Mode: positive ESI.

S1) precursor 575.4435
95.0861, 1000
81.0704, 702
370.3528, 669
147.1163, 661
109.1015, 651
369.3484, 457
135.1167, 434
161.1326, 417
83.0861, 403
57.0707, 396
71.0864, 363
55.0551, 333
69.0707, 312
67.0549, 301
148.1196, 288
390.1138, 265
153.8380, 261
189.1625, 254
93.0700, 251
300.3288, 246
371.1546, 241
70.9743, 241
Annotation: Fragments with one fitting formula: 109.1015 C8H13+, 95.0861 C7H11+, 93.0700 C7H9+, 83.0861 C6H11+, 81.0704 C6H9+, 67.0549 C5H7+. RT = 20.2 min

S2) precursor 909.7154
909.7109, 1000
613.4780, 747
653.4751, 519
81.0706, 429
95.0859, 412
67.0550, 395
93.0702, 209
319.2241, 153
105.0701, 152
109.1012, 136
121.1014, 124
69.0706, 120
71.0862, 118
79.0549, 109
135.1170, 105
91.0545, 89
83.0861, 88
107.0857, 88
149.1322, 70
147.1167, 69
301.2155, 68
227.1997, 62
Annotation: Fragments with one fitting formula: 135.1170 C10H15+, 121.1014 C9H13+, 109.1012 C8H13+, 107.0857 C8H11+, 105.0701 C8H9+, 95.0859 C7H11+, 93.0702 C7H9+, 91.0545 C7H7+, 83.0861 C6H11+, 81.0706 C6H9+, 79.0549 C6H7+, 71.0862 C5H11+, 69.0706 C5H9+. RT = 20.6 min

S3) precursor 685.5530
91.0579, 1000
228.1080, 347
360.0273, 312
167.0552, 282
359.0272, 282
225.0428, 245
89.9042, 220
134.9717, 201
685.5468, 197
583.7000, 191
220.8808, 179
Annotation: Best ion formula, uncertain: C45H74NaO3+. This ion alone may not settle the call. RT = 22.7 min

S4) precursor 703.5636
335.2187, 1000
703.5640, 422 <precursor>
317.2080, 422
95.0859, 247 <C7H11+>
184.0732, 227 <C9H12O4+•>
81.0707, 217 <C6H9+>
109.1017, 194 <C8H13+>
147.1167, 185 <C11H15+>
161.1326, 146 <C12H17+>
69.0707, 138 <C5H9+>
71.0863, 124 <C5H11+>
89.0606, 112
93.0704, 111 <C7H9+>
121.1009, 104 <C9H13+>
57.0707, 96 <C4H9+>
83.0859, 92 <C6H11+>
86.0973, 87
228.0805, 77
369.3493, 76
67.0551, 72 <C5H7+>
175.1475, 70
228.0990, 67
Annotation: Best ion formula, uncertain: C45H76NaO4+. Confidence 0.51. RT = 21.3 min

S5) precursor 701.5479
333.2029, 1000
81.0704, 246 <C6H9+>
95.0859, 240 <C7H11+>
701.5421, 230
161.1328, 194 <C12H17+>
147.1169, 183 <C11H15+>
71.0862, 169 <C5H11+>
109.1008, 157 <C8H13+>
83.0859, 133 <C6H11+>
57.0707, 126 <C4H9+>
135.1169, 113 <C10H15+>
69.0706, 104 <C5H9+>
93.0702, 100 <C7H9+>
149.1323, 96 <C11H17+>
227.1998, 95
97.1017, 93 <C7H13+>
225.0434, 89
79.0548, 85 <C6H7+>
105.0703, 84 <C8H9+>
80.9484, 84
67.0548, 81 <C5H7+>
73.0475, 67
Annotation: Best ion formula, uncertain: C45H74NaO4+. Confidence 0.61. RT = 22.1 min

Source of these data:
Sample origin: Homo sapiens
Mass spectrometer: Q Exactive Plus
Extract: MTBE/methanol
Clinical group: lean, no diabetes
Material: blood plasma
Project: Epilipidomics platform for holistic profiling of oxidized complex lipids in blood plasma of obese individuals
